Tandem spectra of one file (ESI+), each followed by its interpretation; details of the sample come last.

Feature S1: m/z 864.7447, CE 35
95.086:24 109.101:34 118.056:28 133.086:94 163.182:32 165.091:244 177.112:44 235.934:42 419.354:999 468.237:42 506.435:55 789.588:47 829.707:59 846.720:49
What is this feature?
Fragments with one fitting formula: 165.091 C10H13O2+. No confident formula. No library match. The spectrum may be mixed. RT = 12.1 min

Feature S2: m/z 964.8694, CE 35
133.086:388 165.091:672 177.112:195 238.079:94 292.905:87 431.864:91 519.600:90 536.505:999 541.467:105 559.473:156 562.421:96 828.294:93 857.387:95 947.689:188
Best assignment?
No confident formula. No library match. The spectrum may be mixed. RT = 12.3 min

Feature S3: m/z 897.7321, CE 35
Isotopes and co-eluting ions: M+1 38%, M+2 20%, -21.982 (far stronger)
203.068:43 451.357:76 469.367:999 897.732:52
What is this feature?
Best ion formula, uncertain: C55H102KO6+. RT = 12.3 min.
Peaks: m/z 897.732 C55H102KO6+ (precursor) | m/z 203.068 C7H16KO4+

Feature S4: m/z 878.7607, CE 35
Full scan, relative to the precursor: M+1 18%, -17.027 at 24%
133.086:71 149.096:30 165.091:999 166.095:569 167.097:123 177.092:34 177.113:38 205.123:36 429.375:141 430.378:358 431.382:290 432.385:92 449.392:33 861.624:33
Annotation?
Best ion formula, uncertain: C57H100NO5+. This ion alone may not settle the call. RT = 12.3 min

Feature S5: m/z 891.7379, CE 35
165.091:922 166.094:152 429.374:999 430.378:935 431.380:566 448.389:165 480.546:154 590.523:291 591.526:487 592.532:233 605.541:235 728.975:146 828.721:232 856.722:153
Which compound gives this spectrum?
No confident formula. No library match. The spectrum may be mixed. RT = 12.7 min

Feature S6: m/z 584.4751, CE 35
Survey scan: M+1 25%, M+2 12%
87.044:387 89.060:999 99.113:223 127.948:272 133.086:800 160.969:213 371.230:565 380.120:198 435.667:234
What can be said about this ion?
Tentatively CCCCCCCCCCCCCCOCCOCCOCCOCCOCCOCCOCCOCCO or a related isomer (C30H62O9, [M+NH4]+). RT = 12.8 min.
Peaks: m/z 89.060 C4H9O2+ | m/z 87.044 C4H7O2+
Possible structures for C30H62O9 [M+NH4]+ (probability): 33% CCCCCCCCCCCCCCOCCOCCOCCOCCOCCOCCOCCOCCO | 67% none of these

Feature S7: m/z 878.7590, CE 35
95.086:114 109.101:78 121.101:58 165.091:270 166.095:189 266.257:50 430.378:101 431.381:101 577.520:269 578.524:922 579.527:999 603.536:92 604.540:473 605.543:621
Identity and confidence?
Best ion formula, uncertain: C55H101NNaO5+. This ion alone may not settle the call. The spectrum may be mixed. RT = 12.8 min.
Peaks: m/z 603.536 C39H71O4+ | m/z 577.520 C37H69O4+ | m/z 165.091 C10H13O2+ | m/z 121.101 C9H13+ | m/z 109.101 C8H13+ | m/z 95.086 C7H11+

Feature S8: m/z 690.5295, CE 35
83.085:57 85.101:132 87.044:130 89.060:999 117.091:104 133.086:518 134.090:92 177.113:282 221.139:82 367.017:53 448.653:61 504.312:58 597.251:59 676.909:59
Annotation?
Fragments with one fitting formula: 117.091 C6H13O2+, 89.060 C4H9O2+, 87.044 C4H7O2+, 85.101 C6H13+, 83.085 C6H11+. Often a marker: 89.060 (polyethylene glycol unit); isomers are possible. No confident formula. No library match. The spectrum may be mixed. RT = 12.9 min

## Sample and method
Source: Homo sapiens
MS platform: Obitrap ID-X Tribrid
Decomposition stage: Skeletonised
Clinical group: deceased body donor
Method: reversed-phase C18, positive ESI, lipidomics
Material: tibial bone
Time: 219 days post-mortem
Study: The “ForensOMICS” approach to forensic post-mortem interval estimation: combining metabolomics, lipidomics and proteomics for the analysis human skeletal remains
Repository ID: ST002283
